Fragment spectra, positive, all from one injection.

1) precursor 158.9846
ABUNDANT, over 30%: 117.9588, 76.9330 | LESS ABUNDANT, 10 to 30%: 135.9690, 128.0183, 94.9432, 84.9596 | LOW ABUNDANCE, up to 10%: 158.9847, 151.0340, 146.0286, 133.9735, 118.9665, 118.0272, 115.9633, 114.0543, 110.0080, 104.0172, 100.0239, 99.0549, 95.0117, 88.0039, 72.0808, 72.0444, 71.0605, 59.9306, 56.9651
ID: Reads as inorganic or metal-containing ion. Collision energy 10.

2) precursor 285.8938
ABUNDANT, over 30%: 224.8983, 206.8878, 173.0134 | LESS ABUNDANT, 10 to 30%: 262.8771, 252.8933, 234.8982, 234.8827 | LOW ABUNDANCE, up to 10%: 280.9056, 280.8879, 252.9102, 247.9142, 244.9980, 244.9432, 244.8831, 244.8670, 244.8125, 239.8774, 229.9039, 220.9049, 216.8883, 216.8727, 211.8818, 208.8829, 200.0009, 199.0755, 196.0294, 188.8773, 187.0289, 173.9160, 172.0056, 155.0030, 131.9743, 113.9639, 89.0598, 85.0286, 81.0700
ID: Reads as inorganic or metal-containing ion. Collision energy 30.

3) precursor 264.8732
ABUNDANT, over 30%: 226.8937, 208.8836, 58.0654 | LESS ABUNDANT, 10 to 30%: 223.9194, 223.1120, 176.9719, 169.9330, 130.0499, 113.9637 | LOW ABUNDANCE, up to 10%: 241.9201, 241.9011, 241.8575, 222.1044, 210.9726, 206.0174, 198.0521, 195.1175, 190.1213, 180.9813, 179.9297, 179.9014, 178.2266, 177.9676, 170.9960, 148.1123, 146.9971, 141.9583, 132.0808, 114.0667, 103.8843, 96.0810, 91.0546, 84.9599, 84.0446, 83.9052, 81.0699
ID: Low-mass fragments fit 58.0654 C3H8N+. Collision energy 30.

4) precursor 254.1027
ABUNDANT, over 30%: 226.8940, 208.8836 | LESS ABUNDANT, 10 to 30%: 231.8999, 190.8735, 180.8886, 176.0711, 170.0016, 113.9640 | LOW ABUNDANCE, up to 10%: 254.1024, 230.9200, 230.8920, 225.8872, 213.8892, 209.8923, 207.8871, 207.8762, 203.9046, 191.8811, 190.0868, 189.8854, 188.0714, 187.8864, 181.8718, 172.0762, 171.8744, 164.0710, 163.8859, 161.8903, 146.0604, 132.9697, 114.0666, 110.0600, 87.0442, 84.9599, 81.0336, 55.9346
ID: Low-mass fragments fit 114.0666 C4H8N3O+, 110.0600 C6H8NO+, 81.0336 C5H5O+. Collision energy 30.

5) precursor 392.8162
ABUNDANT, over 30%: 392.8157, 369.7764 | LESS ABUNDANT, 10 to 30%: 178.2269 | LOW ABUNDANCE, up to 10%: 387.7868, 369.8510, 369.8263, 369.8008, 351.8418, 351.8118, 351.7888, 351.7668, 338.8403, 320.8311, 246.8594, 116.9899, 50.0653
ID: Reads as inorganic or metal-containing ion. Collision energy 10.

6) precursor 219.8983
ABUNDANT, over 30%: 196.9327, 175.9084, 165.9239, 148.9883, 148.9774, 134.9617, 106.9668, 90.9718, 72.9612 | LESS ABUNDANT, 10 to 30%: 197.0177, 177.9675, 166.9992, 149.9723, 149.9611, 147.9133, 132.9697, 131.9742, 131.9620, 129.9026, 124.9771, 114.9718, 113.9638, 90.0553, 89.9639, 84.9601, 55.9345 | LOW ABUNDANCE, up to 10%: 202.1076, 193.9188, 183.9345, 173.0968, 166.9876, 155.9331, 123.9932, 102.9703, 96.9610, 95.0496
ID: Reads as inorganic or metal-containing ion. Collision energy 30.

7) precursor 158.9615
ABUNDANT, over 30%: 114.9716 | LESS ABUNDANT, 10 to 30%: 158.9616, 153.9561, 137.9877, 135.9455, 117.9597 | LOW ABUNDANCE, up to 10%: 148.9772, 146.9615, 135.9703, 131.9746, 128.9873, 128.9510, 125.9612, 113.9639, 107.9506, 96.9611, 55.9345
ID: Reads as inorganic or metal-containing ion. Collision energy 10.

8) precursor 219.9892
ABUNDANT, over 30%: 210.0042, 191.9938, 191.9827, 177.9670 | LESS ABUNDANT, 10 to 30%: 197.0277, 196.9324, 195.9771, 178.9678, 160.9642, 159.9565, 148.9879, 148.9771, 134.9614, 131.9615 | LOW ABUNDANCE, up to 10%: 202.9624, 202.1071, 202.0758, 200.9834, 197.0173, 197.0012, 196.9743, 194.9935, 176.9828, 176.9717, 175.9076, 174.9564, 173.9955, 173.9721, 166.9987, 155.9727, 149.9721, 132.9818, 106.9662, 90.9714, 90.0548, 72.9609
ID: Reads as inorganic or metal-containing ion. Collision energy 15.

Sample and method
Source given for the study: Homo sapiens
Data set: Recurrent unidentified spectra of human urine (consensus spectra)
